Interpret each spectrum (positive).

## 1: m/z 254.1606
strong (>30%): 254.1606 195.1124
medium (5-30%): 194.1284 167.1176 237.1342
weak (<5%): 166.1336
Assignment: [M+H]+ of C11H19N5O2; a weak lead is Verpacamide A, NC(N)=NCCCC1NC(=O)C2CCCN2C1=O or something close to it. Class: Carboxylic acids and derivatives. Eluted at 25 s.
Peak assignments: 254.1606 precursor | 237.1342 C11H17N4O2+ (loss of NH3) | 195.1124 C10H15N2O2+ (loss of CH5N3) | 194.1284 C10H16N3O+ (loss of CH4N2O) | 167.1176 C9H15N2O+ (loss of C2H5N3O) | 166.1336 C9H16N3+ (loss of C2H4N2O2)
Candidates for C11H19N5O2 [M+H]+, with the chance of each: Verpacamide A, NC(N)=NCCCC1NC(=O)C2CCCN2C1=O (0.60) | other (0.40)

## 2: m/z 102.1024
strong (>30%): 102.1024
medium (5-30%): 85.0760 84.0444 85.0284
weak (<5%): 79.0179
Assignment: Likely formula C4H11N3 ([M+H]+, ion C4H12N3+). Eluted at 25 s.

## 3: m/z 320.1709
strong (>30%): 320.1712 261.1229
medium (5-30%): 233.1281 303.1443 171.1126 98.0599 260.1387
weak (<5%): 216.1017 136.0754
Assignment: [M+H]+ of C15H21N5O3; a weak lead is N=C(N)NCCCC1NC(=O)C(Cc2ccc(O)cc2)NC1=O or something close to it. Eluted at 28 s.
Peak assignments: 320.1712 precursor | 303.1443 C15H19N4O3+ (loss of NH3) | 261.1229 C14H17N2O3+ (loss of CH5N3) | 260.1387 C14H18N3O2+ (loss of CH4N2O) | 233.1281 C13H17N2O2+ (loss of C2H5N3O) | 216.1017 C13H14NO2+ (loss of C2H8N4O) | 171.1126 C8H15N2O2+ (loss of C7H7N3O) | 136.0754 C8H10NO+ (loss of C7H12N4O2) | 98.0599 C5H8NO+
Candidates for C15H21N5O3 [M+H]+, with the chance of each: N=C(N)NCCCC1NC(=O)C(Cc2ccc(O)cc2)NC1=O (0.65) | other (0.35)

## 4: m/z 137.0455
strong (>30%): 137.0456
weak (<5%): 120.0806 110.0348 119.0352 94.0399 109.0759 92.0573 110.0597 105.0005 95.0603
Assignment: The ion is C5H5N4O+. Eluted at 29 s.

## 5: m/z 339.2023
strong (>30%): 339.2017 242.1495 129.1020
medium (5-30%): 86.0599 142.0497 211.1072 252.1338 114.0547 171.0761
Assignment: Likely formula C16H26N4O4 ([M+H]+, ion C16H27N4O4+). Eluted at 32 s.
Peak assignments: 339.2017 precursor | 252.1338 C12H18N3O3+ (loss of C4H9NO) | 242.1495 C11H20N3O3+ (loss of C5H7NO) | 211.1072 C10H15N2O3+ (loss of C6H12N2O) | 171.0761 C7H11N2O3+ (loss of C9H16N2O) | 142.0497 C6H8NO3+ (loss of C10H19N3O) | 129.1020 C6H13N2O+ | 114.0547 C5H8NO2+ | 86.0599 C4H8NO+

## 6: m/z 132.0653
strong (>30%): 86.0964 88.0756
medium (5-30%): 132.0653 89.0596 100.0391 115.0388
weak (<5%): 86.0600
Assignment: Likely formula C5H9NO3 ([M+H]+, ion C5H10NO3+). Much of the strong signal is not assigned to this ion. Eluted at 32 s.

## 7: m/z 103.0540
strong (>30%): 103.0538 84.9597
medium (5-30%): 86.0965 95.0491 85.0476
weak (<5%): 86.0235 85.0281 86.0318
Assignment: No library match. No confident formula. Eluted at 33 s.

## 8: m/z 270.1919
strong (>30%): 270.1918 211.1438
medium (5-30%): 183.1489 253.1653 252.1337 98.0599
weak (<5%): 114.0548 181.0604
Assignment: [M+H]+ of C12H23N5O2; a weak lead is cyclo(L-Leu-Arg), CC(C)CC1NC(=O)C(CCCNC(=N)N)NC1=O or something close to it. Class: Carboxylic acids and derivatives. Eluted at 35 s.
Peak assignments: 270.1918 precursor | 253.1653 C12H21N4O2+ (loss of NH3) | 211.1438 C11H19N2O2+ (loss of CH5N3) | 183.1489 C10H19N2O+ (loss of C2H5N3O) | 114.0548 C5H8NO2+ (loss of C7H16N4) | 98.0599 C5H8NO+ (loss of C7H16N4O)
Candidates for C12H23N5O2 [M+H]+, with the chance of each: cyclo(L-Leu-Arg), CC(C)CC1NC(=O)C(CCCNC(=N)N)NC1=O (0.42) | CCC(C)C1NC(=O)C(CCCNC(=N)N)NC1=O (in silico) (0.08) | other (0.50)

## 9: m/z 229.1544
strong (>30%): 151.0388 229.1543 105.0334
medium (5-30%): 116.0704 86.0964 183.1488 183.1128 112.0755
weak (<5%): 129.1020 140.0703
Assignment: Likely formula C11H20N2O3 ([M+H]+, ion C11H21N2O3+). Eluted at 36 s.

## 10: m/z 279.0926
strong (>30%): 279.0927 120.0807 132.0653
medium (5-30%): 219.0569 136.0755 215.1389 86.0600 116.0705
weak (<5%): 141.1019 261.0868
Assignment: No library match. No confident formula. Low-mass fragments fit 136.0755 C8H10NO+, 120.0807 C8H10N+, 86.0600 C4H8NO+. Eluted at 38 s.

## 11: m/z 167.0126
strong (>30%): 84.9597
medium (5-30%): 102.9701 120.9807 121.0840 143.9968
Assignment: Likely inorganic or metal-containing ion. Eluted at 39 s.

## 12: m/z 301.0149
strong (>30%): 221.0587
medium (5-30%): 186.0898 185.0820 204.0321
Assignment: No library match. Formula candidates: C10H10ClN4O3S+ 0.34. Precursor loses SO3 to 221.0587. Eluted at 40 s.

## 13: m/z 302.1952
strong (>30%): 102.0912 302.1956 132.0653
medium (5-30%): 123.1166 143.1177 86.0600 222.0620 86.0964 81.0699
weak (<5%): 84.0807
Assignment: Tentative composition C15H28NO5+. Eluted at 41 s.
Peak assignments: 302.1956 precursor | 132.0653 C5H10NO3+ (loss of C10H18O2) | 123.1166 C9H15+ (loss of C6H13NO5) | 102.0912 C5H12NO+ | 86.0964 C5H12N+ | 86.0600 C4H8NO+ | 84.0807 C5H10N+ | 81.0699 C6H9+
Candidates for C15H27NO5 [M+H]+, with the chance of each: CC1(C)CC(OC(=O)CCC(=O)O)CC(C)(C)N1CCO (0.17) | CCON1C(C)(C)CC(OC(=O)CCC(=O)O)CC1(C)C (0.05) | other (0.78)

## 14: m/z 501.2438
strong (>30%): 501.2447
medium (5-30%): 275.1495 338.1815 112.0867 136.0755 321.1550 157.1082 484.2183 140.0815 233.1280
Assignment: Likely Arg-Tyr-Tyr, NC(N)=NCCCC(N)C(=O)NC(Cc1ccc(O)cc1)C(=O)NC(Cc1ccc(O)cc1)C(=O)O or a close isomer (C24H32N6O6, [M+H]+). Class: Polypeptides. Eluted at 42 s.
Peak assignments: 501.2447 precursor | 484.2183 C24H30N5O6+ (loss of NH3) | 338.1815 C15H24N5O4+ (loss of C9H9NO2) | 321.1550 C15H21N4O4+ (loss of C9H12N2O2) | 233.1280 C13H17N2O2+ | 157.1082 C6H13N4O+ | 140.0815 C6H10N3O+ | 136.0755 C8H10NO+ | 112.0867 C5H10N3+
Candidates for C24H32N6O6 [M+H]+, with the chance of each: Arg-Tyr-Tyr, NC(N)=NCCCC(N)C(=O)NC(Cc1ccc(O)cc1)C(=O)NC(Cc1ccc(O)cc1)C(=O)O (0.73) | Tyr-Arg-Tyr, NC(N)=NCCCC(NC(=O)C(N)Cc1ccc(O)cc1)C(=O)NC(Cc1ccc(O)cc1)C(=O)O (0.05) | other (0.22)

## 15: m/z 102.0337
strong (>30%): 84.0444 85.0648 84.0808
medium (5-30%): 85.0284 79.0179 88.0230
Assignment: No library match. No confident formula. Eluted at 44 s.

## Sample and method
Source: Homo sapiens
Instrument: Q Exactive
Preparation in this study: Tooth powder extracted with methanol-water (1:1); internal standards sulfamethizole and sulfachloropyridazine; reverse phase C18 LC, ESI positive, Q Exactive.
Extract: methanol-water (1:1)
Material: tooth powder
Method: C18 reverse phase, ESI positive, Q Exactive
Clinical group: no disease reported
Title: phase2 1000 teeth
